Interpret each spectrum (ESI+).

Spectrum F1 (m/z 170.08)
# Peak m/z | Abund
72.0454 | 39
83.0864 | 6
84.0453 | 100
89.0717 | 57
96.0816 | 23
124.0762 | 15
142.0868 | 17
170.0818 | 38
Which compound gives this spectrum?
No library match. No confident formula. By mass alone: 89.0717 C3H9N2O+, 72.0454 C3H6NO+. Elutes at 6.8 min.

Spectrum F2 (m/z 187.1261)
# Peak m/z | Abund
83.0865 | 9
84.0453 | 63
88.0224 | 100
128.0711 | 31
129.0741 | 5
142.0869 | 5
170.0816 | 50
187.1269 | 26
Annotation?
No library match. No confident formula. By mass alone: 83.0865 C6H11+. Elutes at 6.8 min.

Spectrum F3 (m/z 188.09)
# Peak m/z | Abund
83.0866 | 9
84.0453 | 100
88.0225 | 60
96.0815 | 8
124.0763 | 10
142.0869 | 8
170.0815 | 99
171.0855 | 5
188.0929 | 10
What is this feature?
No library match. No confident formula. Elutes at 6.8 min.

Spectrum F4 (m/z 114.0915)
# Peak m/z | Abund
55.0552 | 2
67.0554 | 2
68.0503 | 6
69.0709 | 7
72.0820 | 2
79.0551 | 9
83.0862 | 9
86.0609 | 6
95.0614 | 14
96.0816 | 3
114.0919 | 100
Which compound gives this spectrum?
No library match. No confident formula. By mass alone: 96.0816 C6H10N+, 86.0609 C4H8NO+, 83.0862 C6H11+, 72.0820 C4H10N+, 69.0709 C5H9+, 68.0503 C4H6N+, 67.0554 C5H7+, 55.0552 C4H7+. Elutes at 6.8 min.

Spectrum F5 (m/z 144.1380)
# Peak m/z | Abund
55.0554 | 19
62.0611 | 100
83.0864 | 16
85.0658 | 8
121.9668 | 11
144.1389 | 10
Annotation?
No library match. No confident formula. By mass alone: 83.0864 C6H11+, 62.0611 C2H8NO+, 55.0554 C4H7+. Elutes at 6.9 min.

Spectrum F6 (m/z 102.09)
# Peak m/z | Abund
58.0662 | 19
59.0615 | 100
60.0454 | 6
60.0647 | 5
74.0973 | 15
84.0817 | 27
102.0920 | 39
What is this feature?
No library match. No confident formula. By mass alone: 59.0615 C2H7N2+, 58.0662 C3H8N+. Elutes at 6.9 min.

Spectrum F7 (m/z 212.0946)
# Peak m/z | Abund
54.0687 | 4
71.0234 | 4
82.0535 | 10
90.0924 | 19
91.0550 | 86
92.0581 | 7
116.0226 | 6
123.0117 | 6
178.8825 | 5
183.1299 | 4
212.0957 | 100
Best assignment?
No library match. No confident formula. By mass alone: 91.0550 C7H7+, 90.0924 C4H12NO+. Elutes at 6.9 min.

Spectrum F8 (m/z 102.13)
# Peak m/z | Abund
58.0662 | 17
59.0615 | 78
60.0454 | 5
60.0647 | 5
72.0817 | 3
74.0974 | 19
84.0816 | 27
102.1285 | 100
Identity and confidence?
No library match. No confident formula. By mass alone: 74.0974 C4H12N+, 58.0662 C3H8N+. Elutes at 6.9 min.

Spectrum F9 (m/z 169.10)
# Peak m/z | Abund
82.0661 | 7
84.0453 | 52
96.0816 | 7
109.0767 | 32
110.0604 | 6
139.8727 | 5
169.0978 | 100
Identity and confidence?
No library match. No confident formula. By mass alone: 84.0453 C4H6NO+, 82.0661 C5H8N+. Elutes at 7.0 min.

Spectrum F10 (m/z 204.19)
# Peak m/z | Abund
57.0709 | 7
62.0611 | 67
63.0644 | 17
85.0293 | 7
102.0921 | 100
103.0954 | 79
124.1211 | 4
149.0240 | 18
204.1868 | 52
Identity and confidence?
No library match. No confident formula. Elutes at 7.0 min.

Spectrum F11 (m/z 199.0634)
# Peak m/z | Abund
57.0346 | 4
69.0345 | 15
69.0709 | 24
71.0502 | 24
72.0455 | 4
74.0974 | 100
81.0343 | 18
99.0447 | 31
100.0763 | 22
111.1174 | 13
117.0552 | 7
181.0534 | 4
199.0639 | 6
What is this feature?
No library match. No confident formula. By mass alone: 71.0502 C4H7O+, 69.0709 C5H9+, 69.0345 C4H5O+. Elutes at 7.0 min.

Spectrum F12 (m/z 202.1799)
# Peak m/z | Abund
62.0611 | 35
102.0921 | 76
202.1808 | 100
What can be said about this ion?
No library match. No confident formula. By mass alone: 62.0611 C2H8NO+. Elutes at 7.0 min.

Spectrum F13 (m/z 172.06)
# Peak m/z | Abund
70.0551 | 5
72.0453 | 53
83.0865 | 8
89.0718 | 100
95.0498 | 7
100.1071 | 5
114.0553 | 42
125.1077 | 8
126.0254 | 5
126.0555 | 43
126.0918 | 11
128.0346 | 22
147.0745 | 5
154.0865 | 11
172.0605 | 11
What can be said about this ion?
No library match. No confident formula. By mass alone: 128.0346 C5H6NO3+, 114.0553 C5H8NO2+, 72.0453 C3H6NO+. Elutes at 7.0 min.

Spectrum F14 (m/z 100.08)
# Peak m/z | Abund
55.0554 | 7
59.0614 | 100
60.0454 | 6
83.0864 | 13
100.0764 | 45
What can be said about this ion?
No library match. No confident formula. Elutes at 7.0 min.

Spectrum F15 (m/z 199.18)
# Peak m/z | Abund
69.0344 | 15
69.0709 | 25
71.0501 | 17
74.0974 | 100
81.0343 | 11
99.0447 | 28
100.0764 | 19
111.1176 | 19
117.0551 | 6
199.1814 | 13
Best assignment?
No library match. No confident formula. By mass alone: 111.1176 C8H15+, 74.0974 C4H12N+, 71.0501 C4H7O+, 69.0709 C5H9+, 69.0344 C4H5O+. Elutes at 7.1 min.

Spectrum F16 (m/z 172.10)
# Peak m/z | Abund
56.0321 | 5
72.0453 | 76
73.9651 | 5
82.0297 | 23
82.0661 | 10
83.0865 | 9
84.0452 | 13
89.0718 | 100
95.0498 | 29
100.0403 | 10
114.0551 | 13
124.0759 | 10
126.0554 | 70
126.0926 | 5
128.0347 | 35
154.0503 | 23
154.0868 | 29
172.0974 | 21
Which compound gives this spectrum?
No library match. No confident formula. Elutes at 7.1 min.

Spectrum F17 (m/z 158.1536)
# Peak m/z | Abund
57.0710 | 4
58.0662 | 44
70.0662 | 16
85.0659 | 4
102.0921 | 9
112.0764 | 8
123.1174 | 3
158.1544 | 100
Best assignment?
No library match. No confident formula. By mass alone: 85.0659 C5H9O+, 70.0662 C4H8N+, 58.0662 C3H8N+, 57.0710 C4H9+. Elutes at 7.1 min.

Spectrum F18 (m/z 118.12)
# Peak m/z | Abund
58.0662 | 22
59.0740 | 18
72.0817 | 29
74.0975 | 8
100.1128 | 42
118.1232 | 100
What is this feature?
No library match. No confident formula. Elutes at 7.1 min.

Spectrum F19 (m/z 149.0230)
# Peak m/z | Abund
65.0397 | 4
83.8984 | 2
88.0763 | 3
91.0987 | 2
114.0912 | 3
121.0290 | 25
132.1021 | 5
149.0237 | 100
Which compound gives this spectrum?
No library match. No confident formula. By mass alone: 65.0397 C5H5+. Elutes at 7.1 min.

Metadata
Organism: Nocardioides_sp
Mass spectrometer: Q Exactive
Preparation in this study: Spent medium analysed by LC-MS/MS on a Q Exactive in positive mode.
This injection: material: spent medium; strain: URHA0020; treatment: bacterial isolate incubation in plant exudates; method: Q Exactive, positive mode, LC-MS/MS
Data set: Avena isolates exudates uptake
Tags: Avena, isolates, exudates, uptake
MassIVE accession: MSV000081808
